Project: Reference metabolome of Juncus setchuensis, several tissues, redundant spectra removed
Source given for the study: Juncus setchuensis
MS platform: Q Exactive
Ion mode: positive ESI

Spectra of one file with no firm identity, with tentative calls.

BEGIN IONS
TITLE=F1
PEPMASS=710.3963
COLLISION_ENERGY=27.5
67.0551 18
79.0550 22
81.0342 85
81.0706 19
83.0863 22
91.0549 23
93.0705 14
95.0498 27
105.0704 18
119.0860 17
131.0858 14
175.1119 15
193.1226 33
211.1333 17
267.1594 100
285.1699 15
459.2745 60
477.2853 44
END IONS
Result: Fragments with one fitting formula: 131.0858 C10H11+, 119.0860 C9H11+, 105.0704 C8H9+, 95.0498 C6H7O+, 93.0705 C7H9+, 91.0549 C7H7+. Often a marker: 91.0549 (benzyl or tropylium); isomers are possible.

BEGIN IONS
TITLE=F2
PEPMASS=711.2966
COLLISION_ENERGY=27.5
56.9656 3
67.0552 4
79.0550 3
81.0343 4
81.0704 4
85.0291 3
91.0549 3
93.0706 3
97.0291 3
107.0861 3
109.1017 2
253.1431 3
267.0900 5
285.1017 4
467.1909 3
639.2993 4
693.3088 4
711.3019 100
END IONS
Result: Fragments with one fitting formula: 109.1017 C8H13+, 107.0861 C8H11+, 97.0291 C5H5O2+, 91.0549 C7H7+, 81.0704 C6H9+. Often a marker: 91.0549 (benzyl or tropylium); isomers are possible.

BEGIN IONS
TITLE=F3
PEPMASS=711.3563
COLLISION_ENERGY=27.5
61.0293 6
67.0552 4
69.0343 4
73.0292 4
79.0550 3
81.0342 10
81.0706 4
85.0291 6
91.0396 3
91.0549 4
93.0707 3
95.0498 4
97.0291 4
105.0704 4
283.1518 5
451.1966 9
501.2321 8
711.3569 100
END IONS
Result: Fragments with one fitting formula: 105.0704 C8H9+, 97.0291 C5H5O2+, 95.0498 C6H7O+, 91.0549 C7H7+, 91.0396 C3H7O3+, 85.0291 C4H5O2+. Often a marker: 91.0549 (benzyl or tropylium); isomers are possible.

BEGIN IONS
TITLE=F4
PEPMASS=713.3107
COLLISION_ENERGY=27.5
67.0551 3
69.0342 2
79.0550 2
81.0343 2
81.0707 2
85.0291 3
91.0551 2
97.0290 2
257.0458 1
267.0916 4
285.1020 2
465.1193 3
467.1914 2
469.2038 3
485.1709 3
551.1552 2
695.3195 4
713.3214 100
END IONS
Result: Fragments with one fitting formula: 97.0290 C5H5O2+.

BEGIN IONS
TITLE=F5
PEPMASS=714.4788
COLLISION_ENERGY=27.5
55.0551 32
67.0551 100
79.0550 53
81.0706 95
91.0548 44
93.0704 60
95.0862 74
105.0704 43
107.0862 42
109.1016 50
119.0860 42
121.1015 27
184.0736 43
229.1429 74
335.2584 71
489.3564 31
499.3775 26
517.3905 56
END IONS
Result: Fragments with one fitting formula: 121.1015 C9H13+, 119.0860 C9H11+, 109.1016 C8H13+, 107.0862 C8H11+, 105.0704 C8H9+, 95.0862 C7H11+, 93.0704 C7H9+, 91.0548 C7H7+. Often a marker: 91.0548 (benzyl or tropylium); isomers are possible.

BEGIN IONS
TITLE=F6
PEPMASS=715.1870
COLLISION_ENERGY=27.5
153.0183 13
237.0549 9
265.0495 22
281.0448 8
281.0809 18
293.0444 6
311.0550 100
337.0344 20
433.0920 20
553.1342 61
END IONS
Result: Neutral losses: C6H10O5 to 553.1342. Fragments with one fitting formula: 153.0183 C7H5O4+.

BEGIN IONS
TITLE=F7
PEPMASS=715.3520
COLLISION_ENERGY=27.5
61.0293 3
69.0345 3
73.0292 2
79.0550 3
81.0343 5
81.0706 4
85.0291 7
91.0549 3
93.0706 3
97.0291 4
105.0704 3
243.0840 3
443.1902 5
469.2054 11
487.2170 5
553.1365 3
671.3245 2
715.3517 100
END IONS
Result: Ion formula probably C33H56NaO15+.
Peaks: 61.0293 C2H5O2+; 69.0345 C4H5O+; 73.0292 C3H5O2+; 79.0550 C6H7+; 81.0343 C5H5O+; 81.0706 C6H9+; 85.0291 C4H5O2+; 91.0549 C7H7+; 93.0706 C7H9+; 97.0291 C5H5O2+; 105.0704 C8H9+; 243.0840 C9H16NaO6+; 443.1902 C19H32NaO10+; 469.2054 C21H34NaO10+; 671.3245 C31H52NaO14+ loss of C2H4O; 715.3517 C33H56NaO15+ (precursor)

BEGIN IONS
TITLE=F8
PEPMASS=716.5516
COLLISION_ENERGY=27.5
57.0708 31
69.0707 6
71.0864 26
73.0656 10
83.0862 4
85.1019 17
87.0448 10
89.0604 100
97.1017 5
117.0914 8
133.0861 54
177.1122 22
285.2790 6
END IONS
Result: [M+NH4]+ of C36H74O12; a weak lead is CCCCCCCCCCCCCCOCCOCCOCCOCCOCCOCCOCCOCCOCCOCCOCCO or something close to it.
Chance of each structure for C36H74O12 [M+NH4]+: CCCCCCCCCCCCCCOCCOCCOCCOCCOCCOCCOCCOCCOCCOCCOCCO: 0.56; not listed: 0.44
Peaks: 57.0708 C4H9+; 69.0707 C5H9+; 71.0864 C5H11+; 73.0656 C4H9O+; 83.0862 C6H11+; 85.1019 C6H13+; 87.0448 C4H7O2+; 89.0604 C4H9O2+; 97.1017 C7H13+; 117.0914 C6H13O2+; 133.0861 C6H13O3+; 177.1122 C8H17O4+; 285.2790 C18H37O2+

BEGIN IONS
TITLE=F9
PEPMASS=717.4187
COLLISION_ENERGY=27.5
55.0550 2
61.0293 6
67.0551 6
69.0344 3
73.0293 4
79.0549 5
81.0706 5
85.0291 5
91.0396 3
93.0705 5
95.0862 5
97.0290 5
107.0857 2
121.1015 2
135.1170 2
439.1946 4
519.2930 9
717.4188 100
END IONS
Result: Likely formula C38H62O11 ([M+Na]+, ion C38H62NaO11+).
Peaks: 55.0550 C4H7+; 61.0293 C2H5O2+; 67.0551 C5H7+; 69.0344 C4H5O+; 73.0293 C3H5O2+; 79.0549 C6H7+; 81.0706 C6H9+; 85.0291 C4H5O2+; 91.0396 C3H7O3+; 93.0705 C7H9+; 95.0862 C7H11+; 97.0290 C5H5O2+; 107.0857 C8H11+; 121.1015 C9H13+; 135.1170 C10H15+; 439.1946 C20H32NaO9+; 519.2930 C27H44NaO8+; 717.4188 C38H62NaO11+ (precursor)

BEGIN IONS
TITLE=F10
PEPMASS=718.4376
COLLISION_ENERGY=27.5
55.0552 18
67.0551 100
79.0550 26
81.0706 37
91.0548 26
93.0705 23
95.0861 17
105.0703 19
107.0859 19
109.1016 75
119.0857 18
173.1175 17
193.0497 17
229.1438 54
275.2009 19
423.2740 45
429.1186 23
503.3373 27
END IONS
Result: Likely formula C36H60O13 ([M+NH4]+, ion C36H64NO13+).
Peaks: 55.0552 C4H7+; 67.0551 C5H7+; 79.0550 C6H7+; 81.0706 C6H9+; 91.0548 C7H7+; 93.0705 C7H9+; 95.0861 C7H11+; 105.0703 C8H9+; 107.0859 C8H11+; 109.1016 C8H13+; 119.0857 C9H11+; 173.1175 C9H17O3+; 193.0497 C10H9O4+; 229.1438 C12H21O4+; 275.2009 C18H27O2+; 423.2740 C24H39O6+

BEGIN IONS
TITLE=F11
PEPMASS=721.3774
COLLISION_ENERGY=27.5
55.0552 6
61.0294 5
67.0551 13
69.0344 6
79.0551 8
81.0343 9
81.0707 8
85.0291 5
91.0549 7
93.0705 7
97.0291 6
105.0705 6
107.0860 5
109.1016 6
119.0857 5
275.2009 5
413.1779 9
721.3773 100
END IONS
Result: Fragments with one fitting formula: 119.0857 C9H11+, 109.1016 C8H13+, 107.0860 C8H11+, 105.0705 C8H9+, 97.0291 C5H5O2+, 93.0705 C7H9+, 91.0549 C7H7+. Often a marker: 91.0549 (benzyl or tropylium); isomers are possible.

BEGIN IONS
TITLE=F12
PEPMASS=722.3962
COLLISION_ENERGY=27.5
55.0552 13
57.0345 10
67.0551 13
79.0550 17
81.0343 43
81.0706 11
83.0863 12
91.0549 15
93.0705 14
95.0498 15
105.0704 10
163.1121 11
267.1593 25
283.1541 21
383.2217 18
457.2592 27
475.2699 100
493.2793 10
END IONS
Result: Ion formula probably C34H60NO15+.
Peaks: 55.0552 C4H7+; 57.0345 C3H5O+; 67.0551 C5H7+; 79.0550 C6H7+; 81.0343 C5H5O+; 81.0706 C6H9+; 83.0863 C6H11+; 91.0549 C7H7+; 93.0705 C7H9+; 95.0498 C6H7O+; 105.0704 C8H9+; 163.1121 C11H15O+; 267.1593 C15H23O4+; 283.1541 C15H23O5+; 383.2217 C24H31O4+

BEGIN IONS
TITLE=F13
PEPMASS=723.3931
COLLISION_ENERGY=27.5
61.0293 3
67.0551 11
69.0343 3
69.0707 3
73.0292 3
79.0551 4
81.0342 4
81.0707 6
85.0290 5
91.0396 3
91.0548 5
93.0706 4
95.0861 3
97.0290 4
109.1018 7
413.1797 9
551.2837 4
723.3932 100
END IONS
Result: Fragments with one fitting formula: 109.1018 C8H13+, 97.0290 C5H5O2+, 95.0861 C7H11+, 91.0548 C7H7+, 91.0396 C3H7O3+, 85.0290 C4H5O2+. Often a marker: 91.0548 (benzyl or tropylium); isomers are possible.

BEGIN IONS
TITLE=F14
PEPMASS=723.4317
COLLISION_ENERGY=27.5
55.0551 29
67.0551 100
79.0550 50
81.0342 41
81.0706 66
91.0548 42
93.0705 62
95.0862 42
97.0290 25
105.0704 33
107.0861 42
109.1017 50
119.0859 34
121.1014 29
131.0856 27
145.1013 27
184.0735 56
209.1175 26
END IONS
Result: Fragments with one fitting formula: 145.1013 C11H13+, 131.0856 C10H11+, 121.1014 C9H13+, 119.0859 C9H11+, 109.1017 C8H13+, 107.0861 C8H11+, 105.0704 C8H9+, 97.0290 C5H5O2+, 95.0862 C7H11+, 93.0705 C7H9+, 91.0548 C7H7+. Often a marker: 91.0548 (benzyl or tropylium); isomers are possible.

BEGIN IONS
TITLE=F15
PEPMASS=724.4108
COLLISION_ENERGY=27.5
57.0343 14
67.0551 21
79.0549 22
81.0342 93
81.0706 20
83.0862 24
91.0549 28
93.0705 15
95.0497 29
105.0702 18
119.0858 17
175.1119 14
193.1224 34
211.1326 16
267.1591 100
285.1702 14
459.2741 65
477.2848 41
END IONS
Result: Fragments with one fitting formula: 119.0858 C9H11+, 105.0702 C8H9+, 95.0497 C6H7O+, 93.0705 C7H9+, 91.0549 C7H7+, 81.0706 C6H9+, 81.0342 C5H5O+. Often a marker: 91.0549 (benzyl or tropylium); isomers are possible.

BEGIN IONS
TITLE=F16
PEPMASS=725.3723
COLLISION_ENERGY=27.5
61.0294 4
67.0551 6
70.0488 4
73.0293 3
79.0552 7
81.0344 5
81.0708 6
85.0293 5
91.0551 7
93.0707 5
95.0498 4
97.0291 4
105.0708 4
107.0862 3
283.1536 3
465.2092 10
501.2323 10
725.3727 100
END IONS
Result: Fragments with one fitting formula: 107.0862 C8H11+, 95.0498 C6H7O+.

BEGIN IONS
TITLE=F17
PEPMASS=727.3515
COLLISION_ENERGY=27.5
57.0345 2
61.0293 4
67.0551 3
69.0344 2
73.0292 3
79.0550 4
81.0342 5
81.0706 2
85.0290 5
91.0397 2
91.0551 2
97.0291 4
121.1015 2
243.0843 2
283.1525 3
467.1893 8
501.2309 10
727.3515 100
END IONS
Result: Fragments with one fitting formula: 121.1015 C9H13+, 97.0291 C5H5O2+, 85.0290 C4H5O2+.

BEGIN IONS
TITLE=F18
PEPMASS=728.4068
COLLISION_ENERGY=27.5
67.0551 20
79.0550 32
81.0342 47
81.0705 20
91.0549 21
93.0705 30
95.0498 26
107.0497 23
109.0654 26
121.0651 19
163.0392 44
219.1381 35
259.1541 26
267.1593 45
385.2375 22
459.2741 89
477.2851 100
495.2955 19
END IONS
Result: Fragments with one fitting formula: 121.0651 C8H9O+, 109.0654 C7H9O+, 107.0497 C7H7O+, 95.0498 C6H7O+, 93.0705 C7H9+, 91.0549 C7H7+, 81.0705 C6H9+. Often a marker: 91.0549 (benzyl or tropylium); isomers are possible.

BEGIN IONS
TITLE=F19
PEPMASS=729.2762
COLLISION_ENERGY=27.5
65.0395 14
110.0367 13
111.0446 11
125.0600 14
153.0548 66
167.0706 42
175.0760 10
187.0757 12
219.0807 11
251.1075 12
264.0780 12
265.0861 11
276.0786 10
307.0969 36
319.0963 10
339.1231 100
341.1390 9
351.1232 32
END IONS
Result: Ion formula probably C37H45O15+.
Peaks: 65.0395 C5H5+; 110.0367 C6H6O2+•; 111.0446 C6H7O2+; 125.0600 C7H9O2+; 153.0548 C8H9O3+; 167.0706 C9H11O3+; 175.0760 C11H11O2+; 187.0757 C12H11O2+; 219.0807 C16H11O+; 251.1075 C17H15O2+; 264.0780 C17H12O3+•; 265.0861 C17H13O3+; 276.0786 C18H12O3+•; 307.0969 C19H15O4+; 319.0963 C20H15O4+; 339.1231 C20H19O5+; 341.1390 C20H21O5+; 351.1232 C21H19O5+

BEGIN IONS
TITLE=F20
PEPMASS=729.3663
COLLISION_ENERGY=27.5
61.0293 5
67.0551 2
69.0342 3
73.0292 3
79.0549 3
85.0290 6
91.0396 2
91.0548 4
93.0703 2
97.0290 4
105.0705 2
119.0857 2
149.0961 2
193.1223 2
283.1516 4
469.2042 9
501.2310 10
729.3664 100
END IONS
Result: Fragments with one fitting formula: 149.0961 C10H13O+, 119.0857 C9H11+, 105.0705 C8H9+, 97.0290 C5H5O2+, 93.0703 C7H9+, 91.0548 C7H7+, 91.0396 C3H7O3+, 85.0290 C4H5O2+, 79.0549 C6H7+. Often a marker: 91.0548 (benzyl or tropylium); isomers are possible.

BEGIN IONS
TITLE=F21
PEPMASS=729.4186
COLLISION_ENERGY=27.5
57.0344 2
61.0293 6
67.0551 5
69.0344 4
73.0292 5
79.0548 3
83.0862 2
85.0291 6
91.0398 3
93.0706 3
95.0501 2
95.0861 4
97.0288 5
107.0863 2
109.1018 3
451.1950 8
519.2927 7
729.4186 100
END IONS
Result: Fragments with one fitting formula: 109.1018 C8H13+, 97.0288 C5H5O2+, 95.0861 C7H11+, 83.0862 C6H11+, 79.0548 C6H7+.

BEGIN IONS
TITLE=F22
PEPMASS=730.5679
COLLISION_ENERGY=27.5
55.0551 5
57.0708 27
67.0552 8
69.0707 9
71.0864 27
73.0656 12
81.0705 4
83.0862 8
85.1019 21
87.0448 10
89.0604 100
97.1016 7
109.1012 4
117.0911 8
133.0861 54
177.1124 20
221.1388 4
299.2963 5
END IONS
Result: [M+NH4]+ of C37H76O12; a weak lead is CCCCCCCCCCCCCCCOCCOCCOCCOCCOCCOCCOCCOCCOCCOCCOCCO or something close to it. Likely class: Organooxygen compounds.
Chance of each structure for C37H76O12 [M+NH4]+: CCCCCCCCCCCCCCCOCCOCCOCCOCCOCCOCCOCCOCCOCCOCCOCCO: 0.37; not listed: 0.63
Peaks: 55.0551 C4H7+; 57.0708 C4H9+; 67.0552 C5H7+; 69.0707 C5H9+; 71.0864 C5H11+; 73.0656 C4H9O+; 81.0705 C6H9+; 83.0862 C6H11+; 85.1019 C6H13+; 87.0448 C4H7O2+; 89.0604 C4H9O2+; 97.1016 C7H13+; 109.1012 C8H13+; 117.0911 C6H13O2+; 133.0861 C6H13O3+; 177.1124 C8H17O4+; 221.1388 C10H21O5+

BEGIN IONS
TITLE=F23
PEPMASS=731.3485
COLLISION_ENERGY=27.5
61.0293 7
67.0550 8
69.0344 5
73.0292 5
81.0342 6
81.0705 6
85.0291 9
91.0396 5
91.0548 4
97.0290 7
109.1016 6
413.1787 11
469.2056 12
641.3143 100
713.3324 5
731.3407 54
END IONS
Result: Fragments with one fitting formula: 109.1016 C8H13+, 97.0290 C5H5O2+, 81.0705 C6H9+.

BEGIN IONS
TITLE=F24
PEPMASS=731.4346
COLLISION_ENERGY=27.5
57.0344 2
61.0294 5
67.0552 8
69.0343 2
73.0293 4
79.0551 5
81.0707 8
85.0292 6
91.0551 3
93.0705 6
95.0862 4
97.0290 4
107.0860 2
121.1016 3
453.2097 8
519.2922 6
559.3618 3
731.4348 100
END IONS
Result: Likely formula C39H64O11 ([M+Na]+, ion C39H64NaO11+).
Peaks: 57.0344 C3H5O+; 61.0294 C2H5O2+; 67.0552 C5H7+; 69.0343 C4H5O+; 73.0293 C3H5O2+; 79.0551 C6H7+; 81.0707 C6H9+; 85.0292 C4H5O2+; 91.0551 C7H7+; 93.0705 C7H9+; 95.0862 C7H11+; 97.0290 C5H5O2+; 107.0860 C8H11+; 121.1016 C9H13+; 453.2097 C21H34NaO9+; 559.3618 C31H52NaO7+; 731.4348 C39H64NaO11+ (precursor)

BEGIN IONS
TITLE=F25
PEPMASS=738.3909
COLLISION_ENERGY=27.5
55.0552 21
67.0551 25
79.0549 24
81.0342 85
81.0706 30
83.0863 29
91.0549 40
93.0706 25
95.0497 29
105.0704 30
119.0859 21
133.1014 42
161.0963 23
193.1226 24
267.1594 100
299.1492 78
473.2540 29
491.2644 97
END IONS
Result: Ion formula probably C34H60NO16+.
Peaks: 55.0552 C4H7+; 67.0551 C5H7+; 79.0549 C6H7+; 81.0342 C5H5O+; 81.0706 C6H9+; 83.0863 C6H11+; 91.0549 C7H7+; 93.0706 C7H9+; 95.0497 C6H7O+; 105.0704 C8H9+; 119.0859 C9H11+; 133.1014 C10H13+; 161.0963 C11H13O+; 193.1226 C12H17O2+; 267.1594 C15H23O4+; 299.1492 C15H23O6+
